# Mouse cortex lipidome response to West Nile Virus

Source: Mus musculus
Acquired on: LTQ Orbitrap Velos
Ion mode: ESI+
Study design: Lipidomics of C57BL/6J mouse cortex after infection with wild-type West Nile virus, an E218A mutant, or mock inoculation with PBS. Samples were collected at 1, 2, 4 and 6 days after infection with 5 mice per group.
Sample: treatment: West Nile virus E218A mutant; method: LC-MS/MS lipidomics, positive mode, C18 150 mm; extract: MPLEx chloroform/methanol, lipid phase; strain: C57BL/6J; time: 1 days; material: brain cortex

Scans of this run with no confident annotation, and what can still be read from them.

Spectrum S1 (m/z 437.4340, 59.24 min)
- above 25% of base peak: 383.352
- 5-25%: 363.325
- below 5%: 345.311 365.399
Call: Ion formula probably C29H57O2+. This ion alone may not settle the call. Some main peaks are unassigned, so the spectrum may be mixed.

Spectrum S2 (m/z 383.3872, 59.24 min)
- above 25% of base peak: 97.101 [C7H13+] 103.075 [C5H11O2+] 327.077 383.387 [C25H51O2+ (precursor)]
- 5-25%: 95.085 [C7H11+] 109.101 [C8H13+] 117.091 [C6H13O2+] 121.101 [C9H13+] 125.096 [C8H13O+] 135.117 [C10H15+] 139.111 [C9H15O+] 149.132 [C11H17+] 153.127 [C10H17O+] 163.148 [C12H19+]
Call: Likely formula C25H50O2 ([M+H]+, ion C25H51O2+).
Chance of each structure for C25H50O2 [M+H]+: Methyl tetracosanoate, CCCCCCCCCCCCCCCCCCCCCCCC(=O)OC (0.38); other (0.62)

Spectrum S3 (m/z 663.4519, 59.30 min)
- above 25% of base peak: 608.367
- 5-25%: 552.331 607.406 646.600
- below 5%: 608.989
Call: Composition C42H64O4P+; not identified further. This scan alone may not settle the call. Some main peaks are unassigned, so the spectrum may be mixed.

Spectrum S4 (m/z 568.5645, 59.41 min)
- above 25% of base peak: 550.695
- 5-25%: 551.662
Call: Composition C36H74NO3+; not identified further. This scan alone may not settle the call. Some main peaks are unassigned, so the spectrum may be mixed.

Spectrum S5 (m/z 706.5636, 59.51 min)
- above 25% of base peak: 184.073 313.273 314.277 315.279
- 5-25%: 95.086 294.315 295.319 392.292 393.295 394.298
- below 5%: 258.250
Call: Likely the lipid PE O-34:1 (C39H78NO7P, [M+H]+). What was isolated is the M+2 isotope of that ion.

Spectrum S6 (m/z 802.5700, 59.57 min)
- above 25% of base peak: 760.565 [C45H79NO6P+]
- 5-25%: 414.259 415.264 662.587 [C43H77NNaO2+] 680.617 759.609
- below 5%: 510.311
Call: Likely formula C45H82NO7P ([M+Na]+, ion C45H82NNaO7P+). Class: Glycerophospholipids. This scan alone may not settle the call.

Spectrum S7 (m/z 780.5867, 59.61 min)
- above 25% of base peak: 389.308 [C28H39N+•] 392.290 [C24H40O4+•]
- 5-25%: 762.607
Call: Ion formula probably C45H83NO7P+. Class: Glycerophospholipids.

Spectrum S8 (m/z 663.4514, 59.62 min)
- above 25% of base peak: 495.265 [C30H40O4P+] 551.328 [C34H48O4P+]
- 5-25%: 439.203 [C26H32O4P+] 607.391 [C38H56O4P+]
Call: [M+H]+ of C42H63O4P, probably Tris(2,4-di-tert-butylphenyl)phosphate, CC(C)(C)c1ccc(OP(=O)(Oc2ccc(C(C)(C)C)cc2C(C)(C)C)Oc2ccc(C(C)(C)C)cc2C(C)(C)C)c(C(C)(C)C)c1. Class: Organic phosphoric acids and derivatives.
Chance of each structure for C42H63O4P [M+H]+: Tris(2,4-di-tert-butylphenyl)phosphate, CC(C)(C)c1ccc(OP(=O)(Oc2ccc(C(C)(C)C)cc2C(C)(C)C)Oc2ccc(C(C)(C)C)cc2C(C)(C)C)c(C(C)(C)C)c1 (0.80); tris(3,5-ditert-butylphenyl) phosphate, CC(C)(C)c1cc(OP(=O)(Oc2cc(C(C)(C)C)cc(C(C)(C)C)c2)Oc2cc(C(C)(C)C)cc(C(C)(C)C)c2)cc(C(C)(C)C)c1 (0.04); other (0.16)
